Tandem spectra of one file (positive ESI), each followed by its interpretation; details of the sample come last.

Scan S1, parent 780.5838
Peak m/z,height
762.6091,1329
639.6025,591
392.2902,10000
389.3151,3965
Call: Ion formula probably C45H83NO7P+. (p = 0.82). Retention time: 52.6 min.

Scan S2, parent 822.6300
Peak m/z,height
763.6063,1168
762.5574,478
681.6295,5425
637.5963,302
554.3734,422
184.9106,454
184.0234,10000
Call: Ion formula probably C48H89NO7P+. Retention time: 52.7 min.

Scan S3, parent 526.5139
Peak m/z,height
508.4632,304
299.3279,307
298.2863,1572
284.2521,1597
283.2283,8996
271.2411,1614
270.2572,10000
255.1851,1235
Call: Ion formula probably C33H68NO3+. A better scan would help confirm this. Retention time: 52.8 min.

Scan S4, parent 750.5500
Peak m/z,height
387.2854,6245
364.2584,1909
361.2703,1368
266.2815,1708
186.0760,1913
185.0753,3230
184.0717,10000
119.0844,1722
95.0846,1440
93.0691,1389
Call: Small ions: 119.0844 C9H11+, 95.0846 C7H11+, 93.0691 C7H9+. Retention time: 52.8 min.

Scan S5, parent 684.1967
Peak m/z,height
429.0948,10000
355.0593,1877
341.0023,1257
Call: Reads as siloxane background ion. A better scan would help confirm this. (p = 0.93). Retention time: 52.8 min.

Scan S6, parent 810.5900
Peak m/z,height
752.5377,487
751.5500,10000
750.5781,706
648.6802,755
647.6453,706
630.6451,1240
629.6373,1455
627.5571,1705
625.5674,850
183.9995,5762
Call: Ion formula probably C46H85NO8P+. A better scan would help confirm this. Retention time: 52.9 min.

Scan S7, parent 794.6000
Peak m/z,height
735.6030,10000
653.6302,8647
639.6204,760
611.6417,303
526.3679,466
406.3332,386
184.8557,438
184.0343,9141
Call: Ion formula probably C46H85NO7P+. A better scan would help confirm this. Retention time: 52.9 min.

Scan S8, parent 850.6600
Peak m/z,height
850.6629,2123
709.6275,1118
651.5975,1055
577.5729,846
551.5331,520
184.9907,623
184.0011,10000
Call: A weak lead: PC 42:3, C50H94NO8P, [M+H-H2O]+. A better scan would help confirm this. (p = 0.66). Retention time: 53.0 min.

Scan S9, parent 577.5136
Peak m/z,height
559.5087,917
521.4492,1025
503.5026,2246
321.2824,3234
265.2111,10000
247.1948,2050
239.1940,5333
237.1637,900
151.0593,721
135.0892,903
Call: Ion formula probably C37H69O4+. A better scan would help confirm this. Retention time: 53.0 min.

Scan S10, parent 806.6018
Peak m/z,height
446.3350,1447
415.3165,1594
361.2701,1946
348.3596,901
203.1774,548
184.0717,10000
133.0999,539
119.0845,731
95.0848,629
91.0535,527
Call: Ion formula probably C47H85NO7P+. (p = 0.69). Retention time: 53.2 min.

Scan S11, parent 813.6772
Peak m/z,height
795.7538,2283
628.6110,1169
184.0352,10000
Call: Ion formula probably C47H94N2O6P+. Likely class: Sphingolipids. (p = 0.88). Retention time: 53.2 min.

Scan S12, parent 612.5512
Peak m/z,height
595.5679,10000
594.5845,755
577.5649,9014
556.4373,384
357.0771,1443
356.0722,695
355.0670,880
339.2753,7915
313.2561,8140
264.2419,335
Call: The ion is C37H74NO5+. A better scan would help confirm this. Much of the strong signal is not assigned to this ion. Retention time: 53.2 min.

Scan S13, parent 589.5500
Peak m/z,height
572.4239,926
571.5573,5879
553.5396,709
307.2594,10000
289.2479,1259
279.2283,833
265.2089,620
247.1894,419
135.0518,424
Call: C39H73O3+; most likely C39H72O3 as [M+H]+. No structure assigned. A better scan would help confirm this. (p = 0.83). Retention time: 53.3 min.

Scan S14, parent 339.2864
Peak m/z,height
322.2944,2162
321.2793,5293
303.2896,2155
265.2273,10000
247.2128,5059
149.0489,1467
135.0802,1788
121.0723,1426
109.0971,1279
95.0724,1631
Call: The ion is C21H39O3+. A better scan would help confirm this. Much of the strong signal is not assigned to this ion. Retention time: 53.4 min.

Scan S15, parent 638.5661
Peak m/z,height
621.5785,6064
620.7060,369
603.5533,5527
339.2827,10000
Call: Ion formula probably C39H76NO5+. A better scan would help confirm this. Much of the strong signal is not assigned to this ion. Retention time: 53.5 min.

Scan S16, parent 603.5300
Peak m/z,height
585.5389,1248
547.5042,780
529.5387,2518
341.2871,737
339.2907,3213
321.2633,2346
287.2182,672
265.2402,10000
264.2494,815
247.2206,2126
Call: Ion formula probably C39H71O4+. Retention time: 53.6 min.

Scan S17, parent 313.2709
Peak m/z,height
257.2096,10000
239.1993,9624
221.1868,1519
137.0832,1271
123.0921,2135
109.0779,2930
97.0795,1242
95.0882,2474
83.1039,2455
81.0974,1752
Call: Losses from the precursor: C4H8 to 257.2096. Ion formula probably C19H37O3+. (p = 0.85). Retention time: 53.6 min.

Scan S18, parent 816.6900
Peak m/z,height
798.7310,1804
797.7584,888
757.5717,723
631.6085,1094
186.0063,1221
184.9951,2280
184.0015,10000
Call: Ion formula probably C51H92NO6+. What was isolated is the M+2 isotope of that ion. (p = 0.61). Retention time: 53.6 min.

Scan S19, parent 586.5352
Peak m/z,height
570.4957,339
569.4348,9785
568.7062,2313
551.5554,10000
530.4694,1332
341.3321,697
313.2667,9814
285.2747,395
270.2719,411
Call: The ion is C35H72NO5+. A better scan would help confirm this. Much of the strong signal is not assigned to this ion. Retention time: 53.6 min.

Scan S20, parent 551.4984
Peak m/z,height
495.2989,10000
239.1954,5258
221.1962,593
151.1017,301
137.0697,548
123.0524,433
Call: The ion is C35H67O4+. A better scan would help confirm this. Retention time: 53.6 min.

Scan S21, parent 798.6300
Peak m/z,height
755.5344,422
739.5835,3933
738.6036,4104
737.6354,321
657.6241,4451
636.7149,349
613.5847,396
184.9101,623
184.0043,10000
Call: Ion formula probably C46H89NO7P+. A better scan would help confirm this. Retention time: 53.7 min.

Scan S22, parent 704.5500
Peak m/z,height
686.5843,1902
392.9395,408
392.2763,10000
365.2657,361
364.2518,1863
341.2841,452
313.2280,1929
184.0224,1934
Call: Ion formula probably C39H79NO7P+. A better scan would help confirm this. Retention time: 53.8 min.

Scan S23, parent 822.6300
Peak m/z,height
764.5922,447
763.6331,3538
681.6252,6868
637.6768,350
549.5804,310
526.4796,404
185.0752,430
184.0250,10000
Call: The ion is C48H89NO7P+. Likely class: Glycerophospholipids. A better scan would help confirm this. (p = 0.98). Retention time: 53.8 min.

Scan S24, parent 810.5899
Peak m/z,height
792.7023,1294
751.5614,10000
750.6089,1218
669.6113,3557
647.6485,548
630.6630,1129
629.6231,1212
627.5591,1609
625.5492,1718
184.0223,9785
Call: Ion formula probably C46H85NO8P+. A better scan would help confirm this. (p = 0.76). Retention time: 53.9 min.

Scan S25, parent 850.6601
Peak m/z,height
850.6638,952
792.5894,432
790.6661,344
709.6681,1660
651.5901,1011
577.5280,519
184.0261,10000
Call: A weak lead: PC 42:3, C50H94NO8P, [M+H-H2O]+. A better scan would help confirm this. (p = 0.65). Retention time: 54.0 min.

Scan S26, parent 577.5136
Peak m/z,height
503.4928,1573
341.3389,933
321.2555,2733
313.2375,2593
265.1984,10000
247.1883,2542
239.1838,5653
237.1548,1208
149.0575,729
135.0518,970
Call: Ion formula probably C37H69O4+. A better scan would help confirm this. Retention time: 54.0 min.

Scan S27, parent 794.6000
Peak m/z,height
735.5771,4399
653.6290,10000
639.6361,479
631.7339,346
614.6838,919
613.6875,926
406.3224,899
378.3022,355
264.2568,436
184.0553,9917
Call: Ion formula probably C46H85NO7P+. A better scan would help confirm this. Much of the strong signal is not assigned to this ion. Retention time: 54.0 min.

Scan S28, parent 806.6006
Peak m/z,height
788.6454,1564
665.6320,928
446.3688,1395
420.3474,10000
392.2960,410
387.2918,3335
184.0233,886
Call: Ion formula probably C47H85NO7P+. A better scan would help confirm this. (p = 0.57). Retention time: 54.2 min.

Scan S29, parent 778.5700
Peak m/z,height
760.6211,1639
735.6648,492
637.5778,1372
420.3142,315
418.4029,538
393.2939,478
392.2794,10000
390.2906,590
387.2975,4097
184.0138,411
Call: The ion is C45H81NO7P+. Likely class: Glycerophospholipids. A better scan would help confirm this. (p = 0.93). Retention time: 54.3 min.

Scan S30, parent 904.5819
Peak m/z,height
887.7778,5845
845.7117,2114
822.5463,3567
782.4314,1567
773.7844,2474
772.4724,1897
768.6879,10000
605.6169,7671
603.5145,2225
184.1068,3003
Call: Ion formula probably C47H87NO13P+. Much of the strong signal is not assigned to this ion. Retention time: 54.3 min.

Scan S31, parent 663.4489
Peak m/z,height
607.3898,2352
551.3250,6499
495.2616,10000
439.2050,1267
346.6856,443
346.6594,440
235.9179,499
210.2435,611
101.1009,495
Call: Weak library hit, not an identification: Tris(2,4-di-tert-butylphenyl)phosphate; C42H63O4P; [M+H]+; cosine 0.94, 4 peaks. Retention time: 54.4 min.

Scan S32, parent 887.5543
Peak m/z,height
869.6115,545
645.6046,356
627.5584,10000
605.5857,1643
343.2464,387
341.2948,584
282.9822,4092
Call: A weak lead: PI 38:4, C47H83O13P, [M+H]+. A better scan would help confirm this. (p = 0.69). Retention time: 54.7 min.

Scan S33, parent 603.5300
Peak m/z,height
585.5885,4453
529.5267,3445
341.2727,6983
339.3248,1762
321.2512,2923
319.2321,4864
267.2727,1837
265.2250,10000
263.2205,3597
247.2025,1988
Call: Ion formula probably C39H71O4+. Retention time: 54.7 min.

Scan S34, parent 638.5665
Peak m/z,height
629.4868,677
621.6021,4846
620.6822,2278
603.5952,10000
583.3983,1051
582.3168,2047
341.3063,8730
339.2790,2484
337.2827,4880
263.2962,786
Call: Ion formula probably C39H76NO5+. Much of the strong signal is not assigned to this ion. Retention time: 54.8 min.

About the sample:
Organism: Homo sapiens
MS platform: LTQ Orbitrap Velos
Preparation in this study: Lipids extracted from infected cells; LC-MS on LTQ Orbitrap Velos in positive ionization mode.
Dose: MOI 5
Treatment: icSARS-CoV infection
Method: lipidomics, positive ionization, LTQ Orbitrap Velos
Strain: 2B4
Time: 24 h post-infection
Material: cells
Project: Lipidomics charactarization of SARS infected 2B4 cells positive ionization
Tags: proteomics
